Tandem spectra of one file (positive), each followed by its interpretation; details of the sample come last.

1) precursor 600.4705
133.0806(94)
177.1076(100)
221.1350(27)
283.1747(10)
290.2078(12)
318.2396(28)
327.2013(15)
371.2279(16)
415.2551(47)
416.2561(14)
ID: Composition C30H66NO10+; not identified further. Much of the strong signal is not assigned to this ion. Retention 608 s.

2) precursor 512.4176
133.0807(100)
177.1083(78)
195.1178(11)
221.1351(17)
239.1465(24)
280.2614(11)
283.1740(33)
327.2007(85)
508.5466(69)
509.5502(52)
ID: Ion C26H58NO8+, likely [M+NH4]+ of C26H54O8; structure open. Much of the strong signal is not assigned to this ion. Retention 611 s.

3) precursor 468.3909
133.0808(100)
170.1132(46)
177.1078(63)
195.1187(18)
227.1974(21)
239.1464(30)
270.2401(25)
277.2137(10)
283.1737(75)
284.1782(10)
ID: Best ion formula, uncertain: C24H54NO7+. Much of the strong signal is not assigned to this ion. Retention 615 s.

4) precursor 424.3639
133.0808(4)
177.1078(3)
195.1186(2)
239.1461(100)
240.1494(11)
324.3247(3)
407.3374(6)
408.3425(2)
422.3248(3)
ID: Composition C22H50NO6+; not identified further. Much of the strong signal is not assigned to this ion. Retention 617 s.

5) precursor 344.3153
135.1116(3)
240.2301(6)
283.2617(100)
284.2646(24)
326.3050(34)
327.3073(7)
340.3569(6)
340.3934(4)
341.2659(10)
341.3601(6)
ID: Composition C20H42NO3+; not identified further. Retention 628 s.

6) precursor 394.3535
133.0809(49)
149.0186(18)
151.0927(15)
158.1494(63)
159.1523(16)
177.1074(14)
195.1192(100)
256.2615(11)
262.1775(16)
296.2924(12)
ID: Best ion formula, uncertain: C21H48NO5+. Much of the strong signal is not assigned to this ion. Retention 654 s.

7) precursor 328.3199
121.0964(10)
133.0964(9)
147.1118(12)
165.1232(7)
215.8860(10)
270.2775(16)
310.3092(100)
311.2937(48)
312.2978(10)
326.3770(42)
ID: Composition C20H42NO2+; not identified further. Retention 702 s.

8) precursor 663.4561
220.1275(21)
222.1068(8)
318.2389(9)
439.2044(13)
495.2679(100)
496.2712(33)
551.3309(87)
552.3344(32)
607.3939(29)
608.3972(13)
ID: [M+H]+ of C42H63O4P, probably Tris(2,4-di-tert-butylphenyl)phosphate, CC(C)(C)c1ccc(OP(=O)(Oc2ccc(C(C)(C)C)cc2C(C)(C)C)Oc2ccc(C(C)(C)C)cc2C(C)(C)C)c(C(C)(C)C)c1. Retention 703 s.

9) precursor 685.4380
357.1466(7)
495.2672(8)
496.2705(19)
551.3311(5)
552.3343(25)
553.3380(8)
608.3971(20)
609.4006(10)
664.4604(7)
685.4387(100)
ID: Ion C42H63NaO4P+, likely [M+Na]+ of C42H63O4P; structure open. Estimated probability 0.74. Retention 704 s.
Peak formulas, by exact mass: m/z 495.2672 C30H40O4P+ (C12H23Na lost); m/z 496.2705 C28H42NaO4P+•; m/z 685.4387 C42H63NaO4P+ precursor
Structure candidates for C42H63O4P [M+Na]+, most likely first: 30% Tris(2,4-di-tert-butylphenyl)phosphate, CC(C)(C)c1ccc(OP(=O)(Oc2ccc(C(C)(C)C)cc2C(C)(C)C)Oc2ccc(C(C)(C)C)cc2C(C)(C)C)c(C(C)(C)C)c1; 70% none of these

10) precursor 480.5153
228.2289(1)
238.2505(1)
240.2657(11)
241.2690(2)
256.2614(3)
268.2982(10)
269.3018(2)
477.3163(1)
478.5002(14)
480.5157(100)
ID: Best ion formula, uncertain: C32H66NO+. Retention 748 s.

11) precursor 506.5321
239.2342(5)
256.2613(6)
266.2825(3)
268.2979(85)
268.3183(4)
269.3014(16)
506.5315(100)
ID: Best ion formula, uncertain: C34H68NO+. Retention 756 s.

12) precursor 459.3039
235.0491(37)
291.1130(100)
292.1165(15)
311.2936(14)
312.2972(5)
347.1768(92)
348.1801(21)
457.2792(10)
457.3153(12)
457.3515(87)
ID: Ion C28H44O3P+, likely [M+H]+ of C28H43O3P; structure open. Retention 764 s.

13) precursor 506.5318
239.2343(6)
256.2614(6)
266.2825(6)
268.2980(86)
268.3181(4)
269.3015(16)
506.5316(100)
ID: Best ion formula, uncertain: C34H68NO+. Retention 780 s.

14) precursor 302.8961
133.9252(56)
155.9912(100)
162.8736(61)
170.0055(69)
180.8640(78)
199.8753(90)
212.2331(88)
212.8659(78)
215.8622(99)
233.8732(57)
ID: Reads as inorganic or metal-containing ion. Estimated probability 0.65. Retention 853 s.

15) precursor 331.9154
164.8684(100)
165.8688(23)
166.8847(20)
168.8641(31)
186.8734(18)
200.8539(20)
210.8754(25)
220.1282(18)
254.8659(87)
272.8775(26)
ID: Reads as inorganic or metal-containing ion. Estimated probability 0.80. Retention 856 s.

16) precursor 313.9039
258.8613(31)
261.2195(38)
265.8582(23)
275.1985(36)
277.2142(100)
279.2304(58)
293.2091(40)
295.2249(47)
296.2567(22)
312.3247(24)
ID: Reads as inorganic or metal-containing ion. A better scan would help confirm this. Estimated probability 0.78. Retention 860 s.

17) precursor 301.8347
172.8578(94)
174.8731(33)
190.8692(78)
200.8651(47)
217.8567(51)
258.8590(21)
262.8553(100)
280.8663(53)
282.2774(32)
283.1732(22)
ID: Reads as inorganic or metal-containing ion. Estimated probability 0.80. Retention 872 s.

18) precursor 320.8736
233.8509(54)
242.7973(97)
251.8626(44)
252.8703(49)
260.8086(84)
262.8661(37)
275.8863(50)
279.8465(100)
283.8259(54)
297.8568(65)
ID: Reads as inorganic or metal-containing ion. Estimated probability 0.80. Retention 875 s.

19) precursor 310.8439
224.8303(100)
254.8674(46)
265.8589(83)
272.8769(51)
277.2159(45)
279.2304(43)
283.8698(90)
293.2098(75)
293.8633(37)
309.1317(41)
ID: Reads as inorganic or metal-containing ion. Estimated probability 0.80. Retention 877 s.

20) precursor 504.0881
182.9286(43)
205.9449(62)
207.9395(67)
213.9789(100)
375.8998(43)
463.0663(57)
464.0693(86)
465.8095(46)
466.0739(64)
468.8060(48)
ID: Reads as inorganic or metal-containing ion. Estimated probability 0.65. Retention 943 s.

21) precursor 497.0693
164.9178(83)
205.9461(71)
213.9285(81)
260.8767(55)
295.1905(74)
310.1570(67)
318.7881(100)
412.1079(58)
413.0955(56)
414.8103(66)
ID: Reads as inorganic or metal-containing ion. Estimated probability 0.65. Retention 965 s.

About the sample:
Sample origin: Aspergillus oryzae
Instrument: impact II
Study design: Aspergillus oryzae RIB40 was cultured in three different media (YPD, AF6 and EG:JM) and profiled by LC-MS/MS. The design allows comparison of metabolite profiles across growth media.
Sample metadata: medium: EG:JM; strain: RIB40
Dataset: Aspergillus oryzae RIB40 in different media
Repository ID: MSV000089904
